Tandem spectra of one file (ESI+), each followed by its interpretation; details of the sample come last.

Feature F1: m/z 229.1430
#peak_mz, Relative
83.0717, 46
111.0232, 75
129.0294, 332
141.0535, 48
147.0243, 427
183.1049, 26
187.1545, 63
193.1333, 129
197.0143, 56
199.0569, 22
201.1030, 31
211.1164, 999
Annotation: Tentative composition C12H21O4+. A better scan would help confirm this. Some main peaks are unassigned, so the spectrum may be mixed. Observed at 9.3 min.

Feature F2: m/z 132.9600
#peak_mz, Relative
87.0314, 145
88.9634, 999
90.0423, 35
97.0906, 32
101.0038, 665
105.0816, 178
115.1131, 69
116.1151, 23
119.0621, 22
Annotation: Likely inorganic or metal-containing ion. A better scan would help confirm this. Confidence 0.78. Observed at 9.3 min.

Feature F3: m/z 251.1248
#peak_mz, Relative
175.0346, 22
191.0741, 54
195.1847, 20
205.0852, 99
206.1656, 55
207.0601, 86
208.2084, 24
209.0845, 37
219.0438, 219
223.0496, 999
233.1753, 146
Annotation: Tentative composition C12H20NaO4+. Another ion of the same compound would help confirm this. Some main peaks are unassigned, so the spectrum may be mixed. Observed at 9.2 min.

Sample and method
Instrument: LTQ Orbitrap Velos (Thermo Scientific)
Run type: pooled QC
Data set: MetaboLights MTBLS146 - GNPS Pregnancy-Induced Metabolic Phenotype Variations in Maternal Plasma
